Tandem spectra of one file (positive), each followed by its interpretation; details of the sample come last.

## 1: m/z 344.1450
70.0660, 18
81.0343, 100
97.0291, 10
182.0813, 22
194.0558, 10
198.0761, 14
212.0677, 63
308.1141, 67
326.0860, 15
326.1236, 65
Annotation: Low-mass fragments fit 97.0291 C5H5O2+, 81.0343 C5H5O+, 70.0660 C4H8N+. Often a marker: 70.0660 (proline immonium); isomers are possible. Formula: undetermined. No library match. Elutes at 150 s.

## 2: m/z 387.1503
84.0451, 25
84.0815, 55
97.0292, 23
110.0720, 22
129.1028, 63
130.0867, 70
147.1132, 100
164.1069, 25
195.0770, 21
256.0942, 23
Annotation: Low-mass fragments fit 147.1132 C6H15N2O2+, 130.0867 C6H12NO2+, 129.1028 C6H13N2O+, 110.0720 C5H8N3+, 97.0292 C5H5O2+, 84.0815 C5H10N+, 84.0451 C4H6NO+. Often a marker: 110.0720 (histidine immonium), 84.0815 (lysine or pipecolate immonium), 84.0451 (glutamate or glutamine fragment); isomers are possible. Tentative formulas, best first: C15H23N4O8+ 0.09. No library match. Elutes at 150 s.

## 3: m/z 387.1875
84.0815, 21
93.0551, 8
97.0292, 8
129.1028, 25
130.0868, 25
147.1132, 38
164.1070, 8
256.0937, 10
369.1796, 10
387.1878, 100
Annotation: [M+H-H2O]+ of C16H28N4O8; a weak lead is glutamylglutamyllysine, NCCCCC(NC(=O)C(CCC(=O)O)NC(=O)C(N)CCC(=O)O)C(=O)O or something close to it. (p = 0.51). Elutes at 150 s.
Peaks:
387.1878 precursor
369.1796 C16H25N4O6+
256.0937 C10H14N3O5+
164.1070 C10H14NO+
147.1132 C6H15N2O2+
130.0868 C6H12NO2+
129.1028 C6H13N2O+
97.0292 C5H5O2+
93.0551 C3H9O3+
84.0815 C5H10N+

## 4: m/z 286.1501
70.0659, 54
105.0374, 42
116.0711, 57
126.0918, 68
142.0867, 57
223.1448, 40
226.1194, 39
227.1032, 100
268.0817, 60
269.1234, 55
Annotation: Low-mass fragments fit 70.0659 C4H8N+. Often a marker: 70.0659 (proline immonium); isomers are possible. Formula: undetermined. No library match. Elutes at 150 s.

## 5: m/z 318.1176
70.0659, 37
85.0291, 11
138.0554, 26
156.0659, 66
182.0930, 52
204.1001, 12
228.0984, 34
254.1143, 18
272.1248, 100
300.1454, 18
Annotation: Losses from the precursor: C6H10O5 to 156.0659, C6H12O6 to 138.0554. Low-mass fragments fit 156.0659 C7H10NO3+, 138.0554 C7H8NO2+, 85.0291 C4H5O2+, 70.0659 C4H8N+. Often a marker: 70.0659 (proline immonium); isomers are possible. Formula: undetermined. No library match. Elutes at 150 s.

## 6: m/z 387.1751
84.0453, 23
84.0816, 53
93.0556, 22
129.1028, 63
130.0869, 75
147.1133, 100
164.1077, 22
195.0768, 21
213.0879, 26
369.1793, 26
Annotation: Low-mass fragments fit 164.1077 C10H14NO+, 147.1133 C6H15N2O2+, 130.0869 C6H12NO2+, 129.1028 C6H13N2O+, 84.0816 C5H10N+, 84.0453 C4H6NO+. Often a marker: 84.0816 (lysine or pipecolate immonium), 84.0453 (glutamate or glutamine fragment); isomers are possible. Formula: undetermined. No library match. Elutes at 150 s.

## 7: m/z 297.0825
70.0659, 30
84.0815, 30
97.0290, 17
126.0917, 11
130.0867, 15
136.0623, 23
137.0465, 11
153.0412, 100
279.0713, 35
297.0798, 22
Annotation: Low-mass fragments fit 137.0465 C5H5N4O+, 136.0623 C5H6N5+, 97.0290 C5H5O2+, 84.0815 C5H10N+, 70.0659 C4H8N+. Often a marker: 136.0623 (protonated adenine), 84.0815 (lysine or pipecolate immonium), 70.0659 (proline immonium); isomers are possible. Formula: undetermined. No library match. Elutes at 151 s.

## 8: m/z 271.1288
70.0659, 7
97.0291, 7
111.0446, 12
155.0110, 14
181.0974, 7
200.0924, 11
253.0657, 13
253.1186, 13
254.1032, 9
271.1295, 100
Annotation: Ion formula probably C12H19N2O5+. (p = 0.51). Elutes at 151 s.
Peaks:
271.1295 precursor
254.1032 C12H16NO5+
253.1186 C12H17N2O4+
200.0924 C9H14NO4+
181.0974 C9H13N2O2+
111.0446 C6H7O2+
97.0291 C5H5O2+
70.0659 C4H8N+

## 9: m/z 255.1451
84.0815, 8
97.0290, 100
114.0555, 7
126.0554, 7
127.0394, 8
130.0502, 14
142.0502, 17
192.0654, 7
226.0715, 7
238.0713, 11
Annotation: Likely formula C11H18N4O3 ([M+H]+, ion C11H19N4O3+). (p = 0.83). Elutes at 151 s.
Peaks:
142.0502 C6H8NO3+
130.0502 C5H8NO3+
127.0394 C6H7O3+
126.0554 C6H8NO2+
114.0555 C5H8NO2+
97.0290 C5H5O2+
84.0815 C5H10N+

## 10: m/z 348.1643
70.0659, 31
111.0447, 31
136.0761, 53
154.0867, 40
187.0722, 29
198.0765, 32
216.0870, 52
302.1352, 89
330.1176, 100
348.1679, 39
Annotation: Low-mass fragments fit 154.0867 C8H12NO2+, 136.0761 C8H10NO+, 111.0447 C6H7O2+, 70.0659 C4H8N+. Often a marker: 136.0761 (tyrosine immonium), 70.0659 (proline immonium); isomers are possible. Formula: undetermined. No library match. Elutes at 151 s.

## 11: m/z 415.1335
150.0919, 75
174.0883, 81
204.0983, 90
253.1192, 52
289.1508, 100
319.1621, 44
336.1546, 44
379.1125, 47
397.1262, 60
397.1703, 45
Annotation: Losses from the precursor: H2O to 397.1262. Low-mass fragments fit 174.0883 C6H12N3O3+, 150.0919 C9H12NO+. Formula: undetermined. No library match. Elutes at 151 s.

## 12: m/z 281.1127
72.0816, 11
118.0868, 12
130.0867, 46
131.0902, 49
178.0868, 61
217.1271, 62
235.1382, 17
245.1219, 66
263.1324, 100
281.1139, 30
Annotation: Low-mass fragments fit 130.0867 C6H12NO2+, 118.0868 C5H12NO2+, 72.0816 C4H10N+. Formula: undetermined. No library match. Elutes at 151 s.

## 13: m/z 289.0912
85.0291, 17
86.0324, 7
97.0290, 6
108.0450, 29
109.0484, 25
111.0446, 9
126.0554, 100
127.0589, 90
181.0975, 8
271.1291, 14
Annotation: Low-mass fragments fit 126.0554 C6H8NO2+, 111.0446 C6H7O2+, 108.0450 C6H6NO+, 97.0290 C5H5O2+, 85.0291 C4H5O2+. Formula: undetermined. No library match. Elutes at 151 s.

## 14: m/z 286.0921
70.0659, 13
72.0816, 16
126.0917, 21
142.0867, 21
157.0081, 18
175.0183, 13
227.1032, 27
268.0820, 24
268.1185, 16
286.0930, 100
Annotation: Ion formula probably C12H16NO7+. (p = 0.82). Elutes at 151 s.
Peaks:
286.0930 precursor
268.0820 C12H14NO6+
142.0867 C7H12NO2+
126.0917 C7H12NO+
72.0816 C4H10N+
70.0659 C4H8N+

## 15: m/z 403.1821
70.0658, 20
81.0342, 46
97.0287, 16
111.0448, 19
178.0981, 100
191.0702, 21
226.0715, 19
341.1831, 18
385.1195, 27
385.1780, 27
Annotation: Tentative formulas, best first: C16H27N4O8+ 0.53. If C16H27N4O8+: fragment formulas: 341.1831 C15H25N4O5+, 226.0715 C10H12NO5+, 178.0981 C9H12N3O+, 111.0448 C6H7O2+, 97.0287 C5H5O2+, 81.0342 C5H5O+, 70.0658 C4H8N+. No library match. Elutes at 151 s.

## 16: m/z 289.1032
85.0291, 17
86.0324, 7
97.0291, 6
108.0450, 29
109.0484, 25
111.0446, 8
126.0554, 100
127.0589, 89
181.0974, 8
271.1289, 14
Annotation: Low-mass fragments fit 126.0554 C6H8NO2+, 111.0446 C6H7O2+, 108.0450 C6H6NO+, 97.0291 C5H5O2+, 85.0291 C4H5O2+. Formula: undetermined. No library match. Elutes at 151 s.

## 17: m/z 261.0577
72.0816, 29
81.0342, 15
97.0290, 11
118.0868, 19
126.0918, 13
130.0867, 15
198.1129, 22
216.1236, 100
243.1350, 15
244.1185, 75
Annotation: Low-mass fragments fit 97.0290 C5H5O2+, 81.0342 C5H5O+. Formula: undetermined. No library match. Elutes at 151 s.

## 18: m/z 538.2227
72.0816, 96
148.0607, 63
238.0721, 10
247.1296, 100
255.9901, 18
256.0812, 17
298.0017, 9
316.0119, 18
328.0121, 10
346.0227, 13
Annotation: Low-mass fragments fit 72.0816 C4H10N+. Formula: undetermined. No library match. Elutes at 151 s.

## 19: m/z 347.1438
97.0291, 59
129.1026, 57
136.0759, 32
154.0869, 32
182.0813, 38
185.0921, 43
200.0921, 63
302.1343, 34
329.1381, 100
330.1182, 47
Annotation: Losses from the precursor: NH3 to 330.1182, C6H10O5 to 185.0921. Low-mass fragments fit 154.0869 C8H12NO2+, 136.0759 C8H10NO+, 129.1026 C6H13N2O+, 97.0291 C5H5O2+. Often a marker: 136.0759 (tyrosine immonium); isomers are possible. Formula: undetermined. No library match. Elutes at 152 s.

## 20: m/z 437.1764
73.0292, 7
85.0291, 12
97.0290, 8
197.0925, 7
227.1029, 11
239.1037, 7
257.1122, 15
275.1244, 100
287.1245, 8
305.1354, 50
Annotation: Likely formula C17H28N2O11 ([M+H]+, ion C17H29N2O11+). (p = 0.72). Elutes at 152 s.
Peaks:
305.1354 C12H21N2O7+
287.1245 C12H19N2O6+
275.1244 C11H19N2O6+
239.1037 C11H15N2O4+
227.1029 C10H15N2O4+
197.0925 C9H13N2O3+
97.0290 C5H5O2+
85.0291 C4H5O2+
73.0292 C3H5O2+

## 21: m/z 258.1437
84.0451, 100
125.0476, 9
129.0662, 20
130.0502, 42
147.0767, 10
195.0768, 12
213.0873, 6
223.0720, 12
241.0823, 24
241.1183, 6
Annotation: Low-mass fragments fit 147.0767 C5H11N2O3+, 130.0502 C5H8NO3+, 129.0662 C5H9N2O2+, 84.0451 C4H6NO+. Often a marker: 84.0451 (glutamate or glutamine fragment); isomers are possible. Formula: undetermined. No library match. Elutes at 152 s.

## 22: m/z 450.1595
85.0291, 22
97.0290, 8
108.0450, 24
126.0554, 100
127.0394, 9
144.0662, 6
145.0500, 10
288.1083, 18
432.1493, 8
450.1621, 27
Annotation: Losses from the precursor: C6H10O5 to 288.1083, C12H20O10 to 126.0554. Low-mass fragments fit 145.0500 C6H9O4+, 144.0662 C6H10NO3+, 127.0394 C6H7O3+, 126.0554 C6H8NO2+, 108.0450 C6H6NO+, 97.0290 C5H5O2+, 85.0291 C4H5O2+. Formula: undetermined. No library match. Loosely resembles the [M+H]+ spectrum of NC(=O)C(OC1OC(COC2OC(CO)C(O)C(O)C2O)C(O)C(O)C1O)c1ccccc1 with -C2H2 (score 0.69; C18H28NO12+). Elutes at 152 s.

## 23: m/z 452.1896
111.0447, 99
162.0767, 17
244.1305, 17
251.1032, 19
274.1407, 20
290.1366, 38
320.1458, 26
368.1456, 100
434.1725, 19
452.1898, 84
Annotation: Low-mass fragments fit 162.0767 C6H12NO4+, 111.0447 C6H7O2+. Formula: undetermined. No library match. Elutes at 152 s.

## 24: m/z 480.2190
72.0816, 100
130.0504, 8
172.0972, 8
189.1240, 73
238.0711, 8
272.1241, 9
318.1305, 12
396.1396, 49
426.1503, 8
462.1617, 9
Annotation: Low-mass fragments fit 172.0972 C8H14NO3+, 130.0504 C5H8NO3+, 72.0816 C4H10N+. Formula: undetermined. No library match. Elutes at 152 s.

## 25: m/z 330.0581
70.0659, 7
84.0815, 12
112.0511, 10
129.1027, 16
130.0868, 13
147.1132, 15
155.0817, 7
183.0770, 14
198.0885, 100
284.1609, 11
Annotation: Ion formula probably C11H17KNO8+. Another ion of the same compound would help confirm this. Elutes at 153 s.

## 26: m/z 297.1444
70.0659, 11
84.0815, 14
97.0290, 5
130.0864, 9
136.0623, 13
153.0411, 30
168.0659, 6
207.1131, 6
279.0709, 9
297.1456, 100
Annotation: Ion formula probably C14H21N2O5+. This scan alone may not settle the call. Elutes at 153 s.

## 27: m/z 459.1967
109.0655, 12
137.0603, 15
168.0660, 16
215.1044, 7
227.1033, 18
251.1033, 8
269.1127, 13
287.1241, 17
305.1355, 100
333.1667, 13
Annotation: Low-mass fragments fit 168.0660 C8H10NO3+, 137.0603 C8H9O2+, 109.0655 C7H9O+. Formula: undetermined. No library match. Elutes at 153 s.

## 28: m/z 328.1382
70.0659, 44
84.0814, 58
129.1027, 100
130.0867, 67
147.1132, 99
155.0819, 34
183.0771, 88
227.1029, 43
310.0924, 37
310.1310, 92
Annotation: Low-mass fragments fit 155.0819 C7H11N2O2+, 147.1132 C6H15N2O2+, 130.0867 C6H12NO2+, 129.1027 C6H13N2O+, 84.0814 C5H10N+, 70.0659 C4H8N+. Often a marker: 84.0814 (lysine or pipecolate immonium), 70.0659 (proline immonium); isomers are possible. Formula: undetermined. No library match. Elutes at 153 s.

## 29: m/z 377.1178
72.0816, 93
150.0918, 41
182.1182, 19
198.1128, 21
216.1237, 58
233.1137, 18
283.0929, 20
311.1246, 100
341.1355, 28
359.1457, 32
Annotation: Low-mass fragments fit 150.0918 C9H12NO+, 72.0816 C4H10N+. Tentative formulas, best first: C14H21N2O10+ 0.13. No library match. Elutes at 153 s.

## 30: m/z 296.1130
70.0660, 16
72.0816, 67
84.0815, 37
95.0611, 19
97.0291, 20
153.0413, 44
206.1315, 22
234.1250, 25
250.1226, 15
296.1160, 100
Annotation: Ion formula probably C14H18NO6+. This spectrum alone may not be enough to confirm it. (p = 0.62). Elutes at 153 s.
Peaks:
296.1160 precursor
206.1315 C13H18O2+•
97.0291 C5H5O2+
84.0815 C5H10N+
72.0816 C4H10N+
70.0660 C4H8N+

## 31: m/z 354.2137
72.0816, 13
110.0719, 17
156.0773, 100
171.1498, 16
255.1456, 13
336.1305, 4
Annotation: [M+H]+ of C16H27N5O4; a weak lead is CC(C)C(N)C(=O)NC(C(=O)NC(Cc1cnc[nH]1)C(=O)O)C(C)C or something close to it. (p = 0.52). Elutes at 153 s.
Possible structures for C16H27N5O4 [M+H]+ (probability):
CC(C)C(N)C(=O)NC(C(=O)NC(Cc1cnc[nH]1)C(=O)O)C(C)C, p=25%
not listed, p=75%
Peaks:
255.1456 C11H19N4O3+
171.1498 C9H19N2O+
156.0773 C6H10N3O2+
110.0719 C5H8N3+
72.0816 C4H10N+

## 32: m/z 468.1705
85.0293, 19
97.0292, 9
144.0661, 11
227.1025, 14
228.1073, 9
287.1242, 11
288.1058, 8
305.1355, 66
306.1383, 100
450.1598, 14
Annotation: Losses from the precursor: C12H20O10 to 144.0661. Low-mass fragments fit 144.0661 C6H10NO3+, 97.0292 C5H5O2+, 85.0293 C4H5O2+. Formula: undetermined. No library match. Elutes at 154 s.

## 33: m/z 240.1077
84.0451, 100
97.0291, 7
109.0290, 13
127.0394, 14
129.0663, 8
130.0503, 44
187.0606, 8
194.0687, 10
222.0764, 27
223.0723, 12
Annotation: Ion formula probably C8H18NO7+. (p = 0.64). Elutes at 154 s.
Peaks:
187.0606 C8H11O5+
127.0394 C6H7O3+
109.0290 C6H5O2+
97.0291 C5H5O2+

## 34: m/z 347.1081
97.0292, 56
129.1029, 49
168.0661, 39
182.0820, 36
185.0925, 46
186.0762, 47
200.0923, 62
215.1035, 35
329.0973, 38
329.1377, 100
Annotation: Low-mass fragments fit 168.0661 C8H10NO3+, 129.1029 C6H13N2O+, 97.0292 C5H5O2+. Formula: undetermined. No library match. Elutes at 154 s.

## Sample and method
Source given for the study: cereal vinegar sediment (food)
Instrument: Q Exactive HF-X
Study design: Untargeted LC-MS/MS profiling of the metabolite composition of cereal vinegar sediment, a precipitate from traditional grain vinegar. Runs are replicate extracts of the same sediment in positive mode; the hepatoprotective mouse study is not part of these runs.
Sample metadata: extract: 80% methanol; material: cereal vinegar sediment; method: positive mode, HSS T3, Q Exactive HF-X
Data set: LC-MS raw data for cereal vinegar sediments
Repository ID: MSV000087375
